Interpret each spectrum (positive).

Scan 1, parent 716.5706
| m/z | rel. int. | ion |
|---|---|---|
| 184.0716 | 100 |  |
| 264.2682 | 67 | C18H34N+ |
| 518.4928 | 17 | C34H64NO2+ |
| 577.5224 | 13 |  |
| 520.5140 | 9 |  |
| 265.2731 | 8 |  |
| 282.2767 | 8 |  |
| 536.5132 | 8 | C33H66N3O2+ |
| 127.0402 | 6 |  |
| 698.5527 | 5 |  |
Interpretation: Tentatively the lipid SM 34:3;O2 (C39H75N2O6P, [M+NH4]+). This scan alone may not settle the call. (p = 0.66). Observed at 644 s.

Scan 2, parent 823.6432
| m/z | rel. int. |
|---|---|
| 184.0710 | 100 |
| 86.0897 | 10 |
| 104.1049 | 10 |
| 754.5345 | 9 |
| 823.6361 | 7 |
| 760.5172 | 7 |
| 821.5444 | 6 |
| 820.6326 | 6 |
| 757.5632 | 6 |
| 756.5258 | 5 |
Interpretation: Ion formula probably C48H89NO7P+. What was isolated is the M+1 isotope of that ion. Observed at 646 s.

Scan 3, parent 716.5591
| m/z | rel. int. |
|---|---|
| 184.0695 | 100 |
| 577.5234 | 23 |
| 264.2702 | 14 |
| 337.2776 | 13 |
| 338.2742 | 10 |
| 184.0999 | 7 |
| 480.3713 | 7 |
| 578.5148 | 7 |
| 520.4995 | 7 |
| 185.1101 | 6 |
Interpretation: Ion formula probably C40H79NO7P+. Observed at 647 s.

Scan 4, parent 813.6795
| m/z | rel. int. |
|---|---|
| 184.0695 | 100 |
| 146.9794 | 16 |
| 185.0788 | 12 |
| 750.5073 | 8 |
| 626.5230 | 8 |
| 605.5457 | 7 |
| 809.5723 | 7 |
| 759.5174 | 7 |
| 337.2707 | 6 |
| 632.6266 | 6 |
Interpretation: Ion formula probably C47H94N2O6P+. This scan alone may not settle the call. Observed at 653 s.

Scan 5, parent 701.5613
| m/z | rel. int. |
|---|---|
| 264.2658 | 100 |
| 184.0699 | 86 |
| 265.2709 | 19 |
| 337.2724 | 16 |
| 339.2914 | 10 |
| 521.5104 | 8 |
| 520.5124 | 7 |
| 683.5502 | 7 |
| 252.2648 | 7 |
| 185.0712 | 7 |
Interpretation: Ion formula probably C39H78N2O6P+. This scan alone may not settle the call. Some main peaks are unassigned, so the spectrum may be mixed. Observed at 654 s.

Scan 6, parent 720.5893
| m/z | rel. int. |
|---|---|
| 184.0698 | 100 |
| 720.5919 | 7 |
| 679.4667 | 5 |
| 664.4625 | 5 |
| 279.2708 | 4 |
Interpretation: Composition C40H83NO7P+; not identified further. This scan alone may not settle the call. Observed at 654 s.

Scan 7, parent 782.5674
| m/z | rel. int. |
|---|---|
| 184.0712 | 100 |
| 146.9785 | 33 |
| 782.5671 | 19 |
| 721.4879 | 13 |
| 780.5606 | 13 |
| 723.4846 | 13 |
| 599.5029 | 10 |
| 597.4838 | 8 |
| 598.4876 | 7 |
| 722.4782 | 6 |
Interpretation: Ion formula probably C42H82NNaO8P+. This scan alone may not settle the call. Observed at 657 s.

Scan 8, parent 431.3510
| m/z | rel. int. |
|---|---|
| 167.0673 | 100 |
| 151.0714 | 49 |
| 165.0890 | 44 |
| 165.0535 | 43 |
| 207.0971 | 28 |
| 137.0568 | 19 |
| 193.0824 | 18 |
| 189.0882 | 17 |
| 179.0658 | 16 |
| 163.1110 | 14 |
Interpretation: Ion formula probably C28H47O3+. This scan alone may not settle the call. Some main peaks are unassigned, so the spectrum may be mixed. Observed at 659 s.

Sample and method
Sample origin: Homo sapiens
Acquired on: maXis
Preparation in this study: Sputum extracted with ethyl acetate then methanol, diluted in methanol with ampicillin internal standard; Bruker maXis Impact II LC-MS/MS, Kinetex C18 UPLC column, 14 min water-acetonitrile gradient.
Sample: method: Bruker maXis Impact II, C18 reversed-phase LC-MS/MS; extract: ethyl acetate and methanol; material: sputum; clinical group: cystic fibrosis
Title: Longitudinal CF Sputum Samples
Tags: Cystic Fibrosis
Repository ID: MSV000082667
